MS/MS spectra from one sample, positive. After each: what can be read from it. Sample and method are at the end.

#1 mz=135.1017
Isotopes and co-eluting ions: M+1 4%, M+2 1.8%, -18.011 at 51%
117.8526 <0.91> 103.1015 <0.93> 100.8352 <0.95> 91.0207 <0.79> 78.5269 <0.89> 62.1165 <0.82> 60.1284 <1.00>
C6H15O3+; most likely C6H14O3 as [M+H]+. No structure assigned. Much of the strong signal is not assigned to this ion. RT = 619 s Energy setting: 35.

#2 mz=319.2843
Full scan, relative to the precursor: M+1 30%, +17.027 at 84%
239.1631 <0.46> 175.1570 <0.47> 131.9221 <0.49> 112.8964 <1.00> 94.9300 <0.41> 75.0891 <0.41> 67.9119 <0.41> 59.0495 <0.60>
Ion formula probably C18H39O4+. Another ion of the same compound would help confirm this. Much of the strong signal is not assigned to this ion. RT = 617 s Energy setting: 35.

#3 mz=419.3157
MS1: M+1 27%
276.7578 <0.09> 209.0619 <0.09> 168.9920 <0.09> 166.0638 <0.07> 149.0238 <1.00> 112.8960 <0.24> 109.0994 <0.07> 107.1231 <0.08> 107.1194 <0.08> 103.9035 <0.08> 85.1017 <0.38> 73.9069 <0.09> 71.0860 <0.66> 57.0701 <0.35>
Candidate ion formulas, none certain: C26H43O4+ (54% of fragment height). The first would be C26H42O4 as [M+H]+. Assuming C26H43O4+: main product ions: 149.0238 C8H5O3+, 85.1017 C6H13+, 71.0860 C5H11+, 57.0701 C4H9+. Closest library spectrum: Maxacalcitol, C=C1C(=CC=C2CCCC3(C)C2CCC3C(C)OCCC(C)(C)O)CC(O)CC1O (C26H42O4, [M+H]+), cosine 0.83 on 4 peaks; too weak to name it. RT = 630 s Energy setting: 35.

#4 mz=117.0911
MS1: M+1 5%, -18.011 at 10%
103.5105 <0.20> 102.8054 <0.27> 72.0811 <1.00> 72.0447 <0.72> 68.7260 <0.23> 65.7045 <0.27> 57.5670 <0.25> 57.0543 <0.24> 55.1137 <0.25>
Ion formula C6H13O2+; adduct and structure open. Possibly formed in the source. Much of the strong signal is not assigned to this ion. RT = 614 s Energy setting: 35.

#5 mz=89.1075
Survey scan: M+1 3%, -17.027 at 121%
72.0812 <1.00>[C4H10N+ loss of NH3]
Ion formula C4H13N2+; adduct and structure open. Class: Organonitrogen compounds. (p = 0.99). RT = 625 s Energy setting: 35.
Candidates for C4H12N2 [M+H]+, with the chance of each: Putrescine, NCCCCN 7%; 1,1-Dimethylethylenediamine, CN(C)CCN 5%; N-Ethylethylenediamine, CCNCCN 4%; other 84%

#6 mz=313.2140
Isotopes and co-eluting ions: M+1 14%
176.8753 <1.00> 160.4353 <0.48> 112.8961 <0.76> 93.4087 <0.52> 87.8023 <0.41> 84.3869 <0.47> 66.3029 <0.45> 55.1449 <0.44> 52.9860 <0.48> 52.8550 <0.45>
Ion formula C16H34KO3+; adduct and structure open. Another ion of the same compound would help confirm this. Much of the strong signal is not assigned to this ion. RT = 616 s Energy setting: 35.

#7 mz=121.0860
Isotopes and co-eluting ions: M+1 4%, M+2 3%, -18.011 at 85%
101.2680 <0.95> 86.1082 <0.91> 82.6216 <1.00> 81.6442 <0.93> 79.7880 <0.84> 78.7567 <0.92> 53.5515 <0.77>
Ion formula probably C5H13O3+. This scan alone may not settle the call. Much of the strong signal is not assigned to this ion. RT = 619 s Energy setting: 35.

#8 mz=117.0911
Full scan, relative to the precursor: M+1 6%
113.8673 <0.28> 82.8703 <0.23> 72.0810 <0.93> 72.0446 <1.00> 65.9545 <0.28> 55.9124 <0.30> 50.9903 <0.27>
C6H13O2+; most likely C6H12O2 as [M+H]+. No structure assigned. Much of the strong signal is not assigned to this ion. RT = 630 s Energy setting: 35.

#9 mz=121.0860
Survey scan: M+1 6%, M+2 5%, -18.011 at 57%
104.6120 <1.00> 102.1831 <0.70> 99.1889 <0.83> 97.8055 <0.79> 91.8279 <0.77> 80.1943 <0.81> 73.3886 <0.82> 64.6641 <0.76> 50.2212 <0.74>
Ion formula C5H13O3+; adduct and structure open. This scan alone may not settle the call. Much of the strong signal is not assigned to this ion. RT = 630 s Energy setting: 35.

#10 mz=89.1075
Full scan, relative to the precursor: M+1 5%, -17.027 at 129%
72.0812 <1.00>[C4H10N+ loss of NH3]
C4H13N2+; most likely C4H12N2 as [M+H]+. No structure assigned. Class: Organonitrogen compounds. This scan alone may not settle the call. (p = 0.80). RT = 619 s Energy setting: 35.
Candidates for C4H12N2 [M+H]+, with the chance of each: Putrescine, NCCCCN 33%; 1,1-Dimethylethylenediamine, CN(C)CCN 4%; N-Ethylethylenediamine, CCNCCN 4%; other 59%

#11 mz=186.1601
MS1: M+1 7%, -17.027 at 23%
186.1608 <1.00>[C9H20N3O+ (precursor)] 129.1028 <0.50>[C6H13N2O+ loss of C3H7N] 112.8960 <0.70> 105.1113 <0.28> 100.0762 <0.58>[C5H10NO+ loss of C4H10N2] 86.0041 <0.26> 85.0762 <0.43>[C4H9N2+ loss of C5H11NO] 69.0827 <0.23> 58.0654 <0.69>[C3H8N+ loss of C6H12N2O]
C9H20N3O+; most likely C9H19N3O as [M+H]+. No structure assigned. This scan alone may not settle the call. (p = 0.72). RT = 618 s Energy setting: 35.

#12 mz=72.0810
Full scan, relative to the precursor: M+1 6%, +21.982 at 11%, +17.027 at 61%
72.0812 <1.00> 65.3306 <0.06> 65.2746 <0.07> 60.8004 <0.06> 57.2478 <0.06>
Ion formula C4H10N+; adduct and structure open. Possibly formed in the source. RT = 617 s Energy setting: 35.

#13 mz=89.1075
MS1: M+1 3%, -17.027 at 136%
72.0812 <1.00>[C4H10N+ loss of NH3]
C4H13N2+; most likely C4H12N2 as [M+H]+. No structure assigned. Class: Organonitrogen compounds. This scan alone may not settle the call. (p = 0.80). RT = 630 s Energy setting: 35.
Candidates for C4H12N2 [M+H]+, with the chance of each: Putrescine, NCCCCN 30%; 1,1-Dimethylethylenediamine, CN(C)CCN 4%; N-Ethylethylenediamine, CCNCCN 4%; other 62%

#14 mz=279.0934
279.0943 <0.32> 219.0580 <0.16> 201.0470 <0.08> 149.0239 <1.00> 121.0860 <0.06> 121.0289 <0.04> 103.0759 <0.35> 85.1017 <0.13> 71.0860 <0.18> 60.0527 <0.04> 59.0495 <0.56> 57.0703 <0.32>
Ion formula probably C18H16OP+. Much of the strong signal is not assigned to this ion. The spectrum may be mixed. RT = 625 s Energy setting: 35.

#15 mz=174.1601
174.1606 <0.22>[C8H20N3O+ (precursor)] 157.1338 <0.11>[C8H17N2O+ loss of NH3] 100.0762 <1.00>[C5H10NO+ loss of C3H10N2] 83.0928 <0.06> 53.0535 <0.05>
C8H20N3O+; most likely C8H19N3O as [M+H]+. No structure assigned. (p = 0.79) The spectrum may be mixed. RT = 623 s Energy setting: 35.
Candidates for C8H19N3O [M+H]+, with the chance of each: N-[3-(3-aminopropylamino)propyl]acetamide, CC(=O)NCCCNCCCN 15%; 5-(3-aminopropylamino)pentanamide, NCCCNCCCCC(N)=O 6%; N-[2-[2-aminoethyl(methyl)amino]ethyl]-N-methylacetamide, CC(=O)N(C)CCN(C)CCN 5%; other 74%

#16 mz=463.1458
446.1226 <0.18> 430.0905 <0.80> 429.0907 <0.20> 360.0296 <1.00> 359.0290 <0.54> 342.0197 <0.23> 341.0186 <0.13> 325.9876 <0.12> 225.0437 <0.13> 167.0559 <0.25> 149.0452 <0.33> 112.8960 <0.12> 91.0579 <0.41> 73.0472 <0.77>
Likely siloxane background ion. (p = 0.95). RT = 615 s Energy setting: 35.

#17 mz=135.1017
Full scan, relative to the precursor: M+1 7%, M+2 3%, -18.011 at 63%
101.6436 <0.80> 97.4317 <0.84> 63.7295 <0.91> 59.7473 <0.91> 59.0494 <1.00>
Ion formula C6H15O3+; adduct and structure open. This scan alone may not settle the call. Much of the strong signal is not assigned to this ion. RT = 624 s Energy setting: 35.

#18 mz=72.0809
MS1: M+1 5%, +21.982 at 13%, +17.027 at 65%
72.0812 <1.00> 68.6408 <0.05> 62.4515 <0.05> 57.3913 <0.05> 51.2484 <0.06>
Ion formula C4H10N+; adduct and structure open. Possibly formed in the source. RT = 622 s Energy setting: 35.

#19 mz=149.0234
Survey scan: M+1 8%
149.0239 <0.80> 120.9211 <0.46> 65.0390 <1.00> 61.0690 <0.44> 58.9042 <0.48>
Ion formula C8H5O3+; adduct and structure open. Possibly formed in the source. RT = 629 s Energy setting: 35.

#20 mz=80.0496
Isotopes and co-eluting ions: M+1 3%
80.0499 <1.00>[C5H6N+ (precursor)] 67.5402 <0.02> 60.1906 <0.02> 56.1879 <0.02> 53.0388 <0.09>[C4H5+ loss of HCN] 51.1523 <0.02>
Ion formula C5H6N+; adduct and structure open. This scan alone may not settle the call. (p = 0.97). RT = 624 s Energy setting: 35.

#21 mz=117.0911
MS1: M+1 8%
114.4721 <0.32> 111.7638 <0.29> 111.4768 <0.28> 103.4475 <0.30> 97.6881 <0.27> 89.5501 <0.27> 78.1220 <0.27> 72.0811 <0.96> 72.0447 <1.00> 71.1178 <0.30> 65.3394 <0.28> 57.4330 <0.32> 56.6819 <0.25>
Ion formula probably C6H13O2+. Possibly formed in the source. Much of the strong signal is not assigned to this ion. RT = 619 s Energy setting: 35.

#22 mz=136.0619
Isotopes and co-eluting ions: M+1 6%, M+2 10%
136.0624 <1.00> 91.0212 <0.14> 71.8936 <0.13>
Ion formula C5H6N5+; adduct and structure open. This scan alone may not settle the call. RT = 618 s Energy setting: 35.

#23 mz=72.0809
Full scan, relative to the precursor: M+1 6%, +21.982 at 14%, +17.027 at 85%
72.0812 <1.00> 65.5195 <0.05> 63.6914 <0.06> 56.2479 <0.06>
Ion formula C4H10N+; adduct and structure open. Possibly formed in the source. RT = 628 s Energy setting: 35.

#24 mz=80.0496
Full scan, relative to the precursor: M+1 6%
80.0499 <1.00>[C5H6N+ (precursor)] 53.0387 <0.08>[C4H5+ loss of HCN] 52.6691 <0.02> 51.4569 <0.02>
Ion formula C5H6N+; adduct and structure open. This scan alone may not settle the call. (p = 0.97). RT = 619 s Energy setting: 35.

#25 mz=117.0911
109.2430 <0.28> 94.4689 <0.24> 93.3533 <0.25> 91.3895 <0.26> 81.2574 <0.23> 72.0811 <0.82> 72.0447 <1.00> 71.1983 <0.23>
Ion formula probably C6H13O2+. Possibly formed in the source. Much of the strong signal is not assigned to this ion. RT = 625 s Energy setting: 35.

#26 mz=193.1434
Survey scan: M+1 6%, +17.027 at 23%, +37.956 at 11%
186.3688 <0.04> 173.5461 <0.07> 59.0495 <1.00>[C3H7O+ loss of C6H14O3] 51.4263 <0.04>
Ion formula C9H21O4+; adduct and structure open. This scan alone may not settle the call. (p = 0.96). RT = 630 s Energy setting: 35.
Candidates for C9H20O4 [M+H]+, with the chance of each: 2-[2-(2-hydroxypropoxy)propoxy]propan-1-ol, CC(O)COC(C)COC(C)CO 30%; CC(CO)OCCCOCCCO (in silico) 3%; other 67%

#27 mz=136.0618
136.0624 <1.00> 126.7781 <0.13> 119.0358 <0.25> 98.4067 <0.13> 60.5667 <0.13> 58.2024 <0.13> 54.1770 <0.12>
Ion formula C5H6N5+; adduct and structure open. This scan alone may not settle the call. RT = 628 s Energy setting: 35.

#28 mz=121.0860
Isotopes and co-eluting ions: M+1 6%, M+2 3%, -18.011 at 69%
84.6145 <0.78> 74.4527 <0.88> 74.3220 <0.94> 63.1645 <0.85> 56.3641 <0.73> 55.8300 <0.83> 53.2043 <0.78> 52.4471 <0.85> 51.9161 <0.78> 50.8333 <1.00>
Ion formula probably C5H13O3+. This scan alone may not settle the call. Much of the strong signal is not assigned to this ion. RT = 624 s Energy setting: 35.

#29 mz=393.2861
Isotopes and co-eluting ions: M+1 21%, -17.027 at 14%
376.2609 <1.00>[C21H34N3O3+ loss of NH3] 302.1872 <0.08> 112.8960 <0.07> 57.0701 <0.06>[C4H9+]
[M+NH4]+ of C21H33N3O3; best candidate, uncertain: CC(C)(C)C(=O)Nc1cc(NC(=O)C(C)(C)C)cc(NC(=O)C(C)(C)C)c1. Class: Benzene and substituted derivatives. This scan alone may not settle the call. (p = 0.55). RT = 628 s Energy setting: 35.
Candidates for C21H33N3O3 [M+NH4]+, with the chance of each: CC(C)(C)C(=O)Nc1cc(NC(=O)C(C)(C)C)cc(NC(=O)C(C)(C)C)c1 55%; other 45%

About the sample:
Organism or sample type: Vibrio cholerae
Instrument: Thermo Fusion Orbitrap
Method: hilic pos
Material: bacterial cells
Strain: N16961 background
Sample: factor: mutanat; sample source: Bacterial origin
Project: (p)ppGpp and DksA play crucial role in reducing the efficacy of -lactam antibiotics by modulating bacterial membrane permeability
